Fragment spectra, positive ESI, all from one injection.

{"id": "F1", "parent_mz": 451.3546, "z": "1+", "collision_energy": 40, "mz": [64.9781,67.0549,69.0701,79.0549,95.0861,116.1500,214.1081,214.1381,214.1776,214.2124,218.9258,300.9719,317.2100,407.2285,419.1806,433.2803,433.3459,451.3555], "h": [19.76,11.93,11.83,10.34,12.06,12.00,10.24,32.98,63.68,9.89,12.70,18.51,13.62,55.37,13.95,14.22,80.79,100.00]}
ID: Mass differences fit H2O to 433.3459. Small ions: 95.0861 C7H11+, 79.0549 C6H7+, 69.0701 C5H9+, 67.0549 C5H7+. No confident formula. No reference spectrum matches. Retention 6.9 min.

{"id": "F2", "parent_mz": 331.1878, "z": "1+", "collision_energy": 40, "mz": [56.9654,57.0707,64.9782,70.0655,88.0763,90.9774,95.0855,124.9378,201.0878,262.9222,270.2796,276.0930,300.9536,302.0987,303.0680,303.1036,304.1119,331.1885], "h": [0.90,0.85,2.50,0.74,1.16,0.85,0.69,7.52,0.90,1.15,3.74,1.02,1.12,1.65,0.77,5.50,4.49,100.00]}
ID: Tentative composition C18H28NaO4+. Another ion of the same compound would help confirm this. Retention 6.9 min.

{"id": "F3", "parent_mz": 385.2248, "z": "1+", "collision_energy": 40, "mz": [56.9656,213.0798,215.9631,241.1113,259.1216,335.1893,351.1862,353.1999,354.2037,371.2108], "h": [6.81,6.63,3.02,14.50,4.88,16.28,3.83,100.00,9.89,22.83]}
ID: Mass differences fit CH4O to 353.1999. Ranked ion formulas (unconfirmed): C20H34ClN2O3+, score 0.32. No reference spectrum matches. Retention 6.9 min.

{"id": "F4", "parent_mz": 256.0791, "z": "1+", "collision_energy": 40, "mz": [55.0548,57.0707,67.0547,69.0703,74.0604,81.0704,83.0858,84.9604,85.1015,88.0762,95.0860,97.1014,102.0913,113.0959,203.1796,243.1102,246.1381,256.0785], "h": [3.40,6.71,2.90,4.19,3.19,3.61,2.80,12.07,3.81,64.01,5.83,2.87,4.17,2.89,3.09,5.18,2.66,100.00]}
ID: Ranked ion formulas (unconfirmed): C15H14NOS+, score 0.74; C9H15NNaO6+, score 0.17. The first would be C15H13NOS as [M+H]+. If C15H14NOS+: fragments: 81.0704 C6H9+, 74.0604 C3H8NO+, 69.0703 C5H9+, 67.0547 C5H7+, 55.0548 C4H7+. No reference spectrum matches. Retention 6.9 min.

{"id": "F5", "parent_mz": 762.5037, "z": "1+", "collision_energy": 40, "mz": [60.0815,67.0548,83.0859,86.0969,87.1000,95.0857,120.9662,125.0000,184.0735,185.0772,186.0785,195.0031,300.9829,337.2735,455.2218,457.2324,458.2336,762.4977], "h": [4.11,3.26,3.07,25.17,4.13,5.45,10.21,19.17,100.00,26.51,11.29,6.88,6.17,6.49,3.96,75.59,4.87,8.36], "ion": ["C3H10N+","","","C5H12N+","","C7H11+","","","","","","C3H9NaO6P+","","","","C21H39NaO7P+","","C41H74NNaO8P+ (precursor)"]}
ID: Tentative composition C41H74NNaO8P+. (p = 0.57). Retention 6.9 min.

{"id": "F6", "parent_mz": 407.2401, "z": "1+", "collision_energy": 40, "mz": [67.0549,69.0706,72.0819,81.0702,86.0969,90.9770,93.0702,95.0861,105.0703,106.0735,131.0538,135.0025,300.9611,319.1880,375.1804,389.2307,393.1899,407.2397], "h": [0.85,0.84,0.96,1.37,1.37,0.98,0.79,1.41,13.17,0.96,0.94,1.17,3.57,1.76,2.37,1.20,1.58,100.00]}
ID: Small ions: 105.0703 C8H9+, 95.0861 C7H11+, 93.0702 C7H9+, 86.0969 C5H12N+, 81.0702 C6H9+, 69.0706 C5H9+, 67.0549 C5H7+. Ranked ion formulas (unconfirmed): C18H35N2O8+, score 0.14. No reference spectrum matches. Retention 6.9 min.

{"id": "F7", "parent_mz": 291.1943, "z": "1+", "collision_energy": 40, "mz": [55.0550,67.0549,69.0707,79.0547,81.0704,84.9600,90.9770,91.0546,93.0701,95.0860,105.0700,107.0859,119.0856,121.1013,135.0805,259.1666,273.1844,291.1952], "h": [3.65,4.99,3.11,6.54,6.06,3.58,7.65,3.74,4.15,6.14,4.97,4.29,5.20,3.38,3.49,13.02,7.76,100.00], "ion": ["C4H7+","C5H7+","C5H9+","C6H7+","C6H9+","","","C7H7+","C7H9+","C7H11+","C8H9+","C8H11+","C9H11+","C9H13+","C9H11O+","","","C18H27O3+ (precursor)"]}
ID: Tentative composition C18H27O3+. Another ion of the same compound would help confirm this. (p = 0.66) The spectrum may be mixed. Retention 6.9 min.

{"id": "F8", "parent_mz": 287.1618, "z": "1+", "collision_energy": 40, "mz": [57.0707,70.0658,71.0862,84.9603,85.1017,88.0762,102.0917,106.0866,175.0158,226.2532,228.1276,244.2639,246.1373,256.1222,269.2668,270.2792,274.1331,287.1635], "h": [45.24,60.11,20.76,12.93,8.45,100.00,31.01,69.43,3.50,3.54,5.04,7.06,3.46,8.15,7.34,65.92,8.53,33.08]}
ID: Small ions: 106.0866 C4H12NO2+, 102.0917 C5H12NO+, 88.0762 C4H10NO+, 85.1017 C6H13+, 71.0862 C5H11+, 70.0658 C4H8N+, 57.0707 C4H9+. Often a marker: 70.0658 (proline immonium); isomers are possible. No confident formula. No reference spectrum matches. Retention 6.9 min.

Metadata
Species: Triticum aestivum
Acquired on: Thermo Q Exactive HF-X Orbitrap
Method: positive polarity, C18
Strain: Zhoumai 22
Extract: 80% methanol
Material: grain
Sample: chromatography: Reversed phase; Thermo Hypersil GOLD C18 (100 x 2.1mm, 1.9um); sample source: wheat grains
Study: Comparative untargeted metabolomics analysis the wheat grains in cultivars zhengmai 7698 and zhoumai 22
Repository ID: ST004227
